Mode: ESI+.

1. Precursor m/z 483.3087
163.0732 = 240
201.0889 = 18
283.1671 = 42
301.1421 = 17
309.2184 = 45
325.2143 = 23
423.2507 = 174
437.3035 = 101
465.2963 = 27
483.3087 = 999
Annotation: C28H44NaO5+; most likely C28H44O5 as [M+Na]+. No structure assigned. Confidence 0.82. It comes off at 13.5 min.
Peaks:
  163.0732 C8H12NaO2+
  201.0889 C11H14NaO2+
  283.1671 C17H24NaO2+
  301.1421 C16H22NaO4+
  309.2184 C20H30NaO+
  325.2143 C20H30NaO2+
  423.2507 C25H36NaO4+
  437.3035 C27H42NaO3+
  465.2963 C28H42NaO4+
  483.3087 precursor

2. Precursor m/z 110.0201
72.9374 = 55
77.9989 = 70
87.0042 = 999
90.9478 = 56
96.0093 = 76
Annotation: Likely magnesium adduct ion: MgC2H4N3O+. Confidence 0.92. It comes off at 13.0 min.

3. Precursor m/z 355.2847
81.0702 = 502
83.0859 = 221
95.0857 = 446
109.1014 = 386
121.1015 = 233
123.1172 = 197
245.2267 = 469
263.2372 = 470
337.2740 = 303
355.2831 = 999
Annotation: C21H39O4+; most likely C21H38O4 as [M+H]+. No structure assigned. Confidence 0.95. It comes off at 13.5 min.
Peaks:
  81.0702 C6H9+
  83.0859 C6H11+
  95.0857 C7H11+
  109.1014 C8H13+
  121.1015 C9H13+
  123.1172 C9H15+
  245.2267 C18H29+
  263.2372 C18H31O+
  337.2740 C21H37O3+
  355.2831 precursor

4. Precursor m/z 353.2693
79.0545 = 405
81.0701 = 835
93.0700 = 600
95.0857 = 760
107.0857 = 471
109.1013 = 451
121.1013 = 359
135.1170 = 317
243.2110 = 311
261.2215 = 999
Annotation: A weak lead: MG 18:3, C21H36O4, [M+H]+. Confidence 0.56. It comes off at 13.1 min.
Peaks:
  79.0545 C6H7+
  81.0701 C6H9+
  93.0700 C7H9+
  95.0857 C7H11+
  107.0857 C8H11+
  109.1013 C8H13+
  121.1013 C9H13+
  135.1170 C10H15+
  243.2110 C18H27+
  261.2215 C18H29O+

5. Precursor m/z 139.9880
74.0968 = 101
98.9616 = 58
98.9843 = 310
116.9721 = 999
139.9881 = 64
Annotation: Likely inorganic or metal-containing ion. Confidence 0.80. It comes off at 13.3 min.

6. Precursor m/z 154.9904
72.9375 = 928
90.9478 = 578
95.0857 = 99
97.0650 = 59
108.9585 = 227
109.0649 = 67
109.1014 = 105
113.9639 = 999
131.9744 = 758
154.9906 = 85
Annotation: Likely inorganic or metal-containing ion. Confidence 0.80. It comes off at 13.4 min.

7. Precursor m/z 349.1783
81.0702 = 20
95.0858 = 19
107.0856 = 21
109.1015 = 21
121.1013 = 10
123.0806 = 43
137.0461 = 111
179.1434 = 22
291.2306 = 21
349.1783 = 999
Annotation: Tentative composition C18H30KO4+. This ion alone may not settle the call. Confidence 0.65. It comes off at 12.6 min.
Peaks:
  81.0702 C6H9+
  95.0858 C7H11+
  107.0856 C8H11+
  109.1015 C8H13+
  121.1013 C9H13+
  123.0806 C8H11O+
  179.1434 C12H19O+
  349.1783 precursor

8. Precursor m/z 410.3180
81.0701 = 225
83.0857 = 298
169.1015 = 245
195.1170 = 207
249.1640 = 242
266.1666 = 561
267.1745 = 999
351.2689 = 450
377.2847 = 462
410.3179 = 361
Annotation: Formula candidates: C26H40N3O+ 0.62. If right, neutral C26H39N3O, [M+H]+. If C26H40N3O+: peaks explained: 351.2689 C25H35O+, 267.1745 C19H23O+, 249.1640 C19H21+, 195.1170 C15H15+, 169.1015 C13H13+, 83.0857 C6H11+, 81.0701 C6H9+. It comes off at 13.4 min.

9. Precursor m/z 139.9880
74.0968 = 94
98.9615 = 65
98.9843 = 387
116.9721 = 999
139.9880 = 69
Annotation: Likely inorganic or metal-containing ion. Confidence 0.80. It comes off at 13.0 min.

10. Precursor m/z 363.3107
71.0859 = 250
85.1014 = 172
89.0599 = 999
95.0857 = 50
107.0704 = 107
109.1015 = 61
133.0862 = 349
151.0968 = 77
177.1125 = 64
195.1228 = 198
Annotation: [M+H]+ of C20H42O5; a weak lead is 3,6,9,12-Tetraoxatetracosan-1-ol, CCCCCCCCCCCCOCCOCCOCCOCCO or something close to it. Class: Organooxygen compounds. Confidence 0.57. It comes off at 13.4 min.
Candidates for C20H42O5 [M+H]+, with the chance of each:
  3,6,9,12-Tetraoxatetracosan-1-ol, CCCCCCCCCCCCOCCOCCOCCOCCO (30%)
  2-[2-[2-[2-(3-methylundecoxy)ethoxy]ethoxy]ethoxy]ethanol, CCCCCCCCC(C)CCOCCOCCOCCOCCO (3%)
  other (67%)
Peaks:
  71.0859 C5H11+
  85.1014 C6H13+
  95.0857 C7H11+
  107.0704 C4H11O3+
  109.1015 C8H13+
  151.0968 C6H15O4+
  195.1228 C8H19O5+

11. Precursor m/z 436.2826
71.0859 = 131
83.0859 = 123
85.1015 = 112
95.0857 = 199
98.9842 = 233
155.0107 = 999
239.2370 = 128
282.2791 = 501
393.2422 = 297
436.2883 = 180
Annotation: Likely the lipid LPE 16:0 (C21H44NO7P, [M+H-H2O]+). Confidence 0.73. It comes off at 12.7 min.
Peaks:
  71.0859 C5H11+
  83.0859 C6H11+
  85.1015 C6H13+
  95.0857 C7H11+
  98.9842 H4O4P+
  155.0107 C3H8O5P+
  239.2370 C16H31O+
  282.2791 C18H36NO+
  393.2422 C19H38O6P+

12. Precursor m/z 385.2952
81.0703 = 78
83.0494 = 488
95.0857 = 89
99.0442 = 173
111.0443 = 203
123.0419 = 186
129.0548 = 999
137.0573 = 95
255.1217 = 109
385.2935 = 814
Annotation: [M+H-H2O]+ of C22H42O6; a weak lead is Span 40, CCCCCCCCCCCCCCCC(=O)OCC(O)C1OCC(O)C1O or something close to it. Confidence 0.52. It comes off at 13.2 min.
Candidates, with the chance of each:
  Span 40, CCCCCCCCCCCCCCCC(=O)OCC(O)C1OCC(O)C1O as [M+H-H2O]+ (52%)
  CCCCCCCCCCCCCCCC(=O)OC1COC2C(O)COC12 as [M+H]+ (22%)
  2,3,4,5,6-pentahydroxyhexyl hexadecanoate, CCCCCCCCCCCCCCCC(=O)OCC(O)C(O)C(O)C(O)CO as [M+H-2H2O]+ (4%)
  other (22%)
Peaks:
  81.0703 C6H9+
  83.0494 C5H7O+
  95.0857 C7H11+
  99.0442 C5H7O2+
  111.0443 C6H7O2+
  129.0548 C6H9O3+
  385.2935 precursor

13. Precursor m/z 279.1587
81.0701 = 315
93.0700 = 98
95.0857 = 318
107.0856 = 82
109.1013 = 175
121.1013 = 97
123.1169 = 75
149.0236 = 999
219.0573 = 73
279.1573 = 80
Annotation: [M+H]+ of C16H22O4; a weak lead is Dibutyl phthalate, CCCCOC(=O)c1ccccc1C(=O)OCCCC or something close to it. Class: Benzene and substituted derivatives. Confidence 0.64. It comes off at 12.6 min.
Candidates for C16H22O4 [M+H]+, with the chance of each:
  Dibutyl phthalate, CCCCOC(=O)c1ccccc1C(=O)OCCCC (64%)
  Diisobutyl phthalate, CC(C)COC(=O)c1ccccc1C(=O)OCC(C)C (6%)
  other (30%)
Peaks:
  81.0701 C6H9+
  93.0700 C7H9+
  95.0857 C7H11+
  107.0856 C8H11+
  109.1013 C8H13+
  121.1013 C9H13+
  123.1169 C9H15+
  149.0236 C8H5O3+
  279.1573 precursor

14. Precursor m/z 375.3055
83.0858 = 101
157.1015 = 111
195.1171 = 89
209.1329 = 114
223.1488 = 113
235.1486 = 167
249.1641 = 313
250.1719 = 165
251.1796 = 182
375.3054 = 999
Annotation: Tentative composition C28H39+. This scan alone may not settle the call. Confidence 0.90. It comes off at 13.4 min.
Peaks:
  83.0858 C6H11+
  157.1015 C12H13+
  195.1171 C15H15+
  209.1329 C16H17+
  223.1488 C17H19+
  235.1486 C18H19+
  249.1641 C19H21+
  250.1719 C19H22+•
  251.1796 C19H23+
  375.3054 precursor

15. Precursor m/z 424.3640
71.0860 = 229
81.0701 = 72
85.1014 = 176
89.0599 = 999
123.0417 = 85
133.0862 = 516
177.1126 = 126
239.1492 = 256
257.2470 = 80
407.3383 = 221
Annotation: Likely Laureth-5, CCCCCCCCCCCCOCCOCCOCCOCCOCCO or a close isomer (C22H46O6, [M+NH4]+). Class: Organooxygen compounds. Confidence 0.78. It comes off at 13.4 min.
Candidates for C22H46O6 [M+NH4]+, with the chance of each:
  Laureth-5, CCCCCCCCCCCCOCCOCCOCCOCCOCCO (78%)
  other (22%)
Peaks:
  71.0860 C5H11+
  81.0701 C6H9+
  85.1014 C6H13+
  239.1492 C10H23O6+
  407.3383 C22H47O6+

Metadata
Source: Penicillium
Instrument: Q Exactive
Preparation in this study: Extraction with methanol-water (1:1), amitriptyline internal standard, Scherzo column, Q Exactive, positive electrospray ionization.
This injection: method: Scherzo column, positive ESI, Q Exactive; material: fungal Mycelia; extract: methanol-water (1:1); time: 24 h
Study: Tomato Endophyte Positive Mode
Repository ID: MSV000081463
